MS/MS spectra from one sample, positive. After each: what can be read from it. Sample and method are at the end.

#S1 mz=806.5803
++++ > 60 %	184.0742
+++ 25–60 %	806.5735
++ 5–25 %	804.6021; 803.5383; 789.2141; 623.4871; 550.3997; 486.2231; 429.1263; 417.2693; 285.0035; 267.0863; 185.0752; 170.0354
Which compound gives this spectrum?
Ion C46H81NO8P+, likely [M+H]+ of C46H80NO8P; structure open. Class: Glycerophospholipids. (p = 0.76). Eluted at 8.9 min.

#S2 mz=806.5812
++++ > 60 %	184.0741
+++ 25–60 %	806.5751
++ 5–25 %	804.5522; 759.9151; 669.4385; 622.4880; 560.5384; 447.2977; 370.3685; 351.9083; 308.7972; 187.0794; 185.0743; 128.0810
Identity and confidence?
A weak lead: PC 38:6, C46H80NO8P, [M+H]+. This scan alone may not settle the call. (p = 0.66). Eluted at 9.1 min.

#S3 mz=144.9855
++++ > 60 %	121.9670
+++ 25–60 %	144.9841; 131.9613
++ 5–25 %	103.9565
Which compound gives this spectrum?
Likely chromium adduct ion: CrC2H7NO3+. (p = 0.86). Eluted at 9.1 min.

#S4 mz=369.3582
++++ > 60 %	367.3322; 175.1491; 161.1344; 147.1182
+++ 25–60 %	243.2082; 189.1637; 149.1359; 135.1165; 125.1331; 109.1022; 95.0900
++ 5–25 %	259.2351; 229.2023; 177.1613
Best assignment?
Tentative composition C27H45+. This scan alone may not settle the call. Eluted at 9.4 min.

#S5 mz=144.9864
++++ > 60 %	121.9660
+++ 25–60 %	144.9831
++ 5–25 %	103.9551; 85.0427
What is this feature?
Likely inorganic or metal-containing ion. (p = 0.80). Eluted at 9.4 min.

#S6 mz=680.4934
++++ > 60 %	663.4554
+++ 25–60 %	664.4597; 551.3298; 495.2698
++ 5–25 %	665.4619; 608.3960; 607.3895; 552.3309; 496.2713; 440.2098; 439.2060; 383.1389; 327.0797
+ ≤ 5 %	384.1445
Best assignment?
[M+NH4]+ of C42H63O4P, probably Tris(2,4-di-tert-butylphenyl)phosphate, CC(C)(C)c1ccc(OP(=O)(Oc2ccc(C(C)(C)C)cc2C(C)(C)C)Oc2ccc(C(C)(C)C)cc2C(C)(C)C)c(C(C)(C)C)c1. Class: Organic phosphoric acids and derivatives. (p = 0.79). Eluted at 9.6 min.
Chance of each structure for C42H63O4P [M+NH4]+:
Tris(2,4-di-tert-butylphenyl)phosphate, CC(C)(C)c1ccc(OP(=O)(Oc2ccc(C(C)(C)C)cc2C(C)(C)C)Oc2ccc(C(C)(C)C)cc2C(C)(C)C)c(C(C)(C)C)c1 (0.79)
none of these (0.21)

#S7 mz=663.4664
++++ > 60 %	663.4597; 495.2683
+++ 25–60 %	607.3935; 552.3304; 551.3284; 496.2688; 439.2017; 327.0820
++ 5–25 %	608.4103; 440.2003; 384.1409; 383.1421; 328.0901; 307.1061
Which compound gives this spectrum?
[M+H]+ of C42H63O4P, probably Tris(2,4-di-tert-butylphenyl)phosphate, CC(C)(C)c1ccc(OP(=O)(Oc2ccc(C(C)(C)C)cc2C(C)(C)C)Oc2ccc(C(C)(C)C)cc2C(C)(C)C)c(C(C)(C)C)c1. Class: Organic phosphoric acids and derivatives. (p = 0.81). Eluted at 9.6 min.
Chance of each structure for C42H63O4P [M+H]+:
Tris(2,4-di-tert-butylphenyl)phosphate, CC(C)(C)c1ccc(OP(=O)(Oc2ccc(C(C)(C)C)cc2C(C)(C)C)Oc2ccc(C(C)(C)C)cc2C(C)(C)C)c(C(C)(C)C)c1 (0.81)
none of these (0.19)

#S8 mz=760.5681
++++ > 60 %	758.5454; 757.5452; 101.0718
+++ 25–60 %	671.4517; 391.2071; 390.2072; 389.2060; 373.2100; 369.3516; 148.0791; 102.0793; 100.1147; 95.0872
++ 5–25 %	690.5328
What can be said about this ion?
By mass alone: 101.0718 C4H9N2O+, 95.0872 C7H11+. No formula scored well. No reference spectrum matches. Eluted at 9.6 min.

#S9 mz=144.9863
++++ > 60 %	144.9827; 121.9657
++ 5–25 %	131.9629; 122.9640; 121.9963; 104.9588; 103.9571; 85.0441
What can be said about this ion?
Likely inorganic or metal-containing ion. This scan alone may not settle the call. (p = 0.73). Eluted at 9.7 min.

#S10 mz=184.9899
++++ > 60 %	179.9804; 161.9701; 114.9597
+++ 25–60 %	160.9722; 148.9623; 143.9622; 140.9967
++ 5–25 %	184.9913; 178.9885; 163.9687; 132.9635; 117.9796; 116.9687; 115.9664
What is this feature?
Likely inorganic or metal-containing ion. (p = 0.80). Eluted at 10.0 min.

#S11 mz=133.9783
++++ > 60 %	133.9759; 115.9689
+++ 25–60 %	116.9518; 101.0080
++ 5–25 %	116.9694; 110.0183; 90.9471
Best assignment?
Likely inorganic or metal-containing ion. This scan alone may not settle the call. (p = 0.68). Eluted at 10.0 min.

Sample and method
Source: Homo sapiens
Acquired on: maXis
Preparation in this study: Extraction followed a lab SOP for saliva extraction; LC-MS/MS on a maXis instrument.
Study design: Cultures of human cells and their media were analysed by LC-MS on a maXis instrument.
Method: maXis
Material: cell culture
Title: Human cell cultures
Tags: cell cultures, media
MassIVE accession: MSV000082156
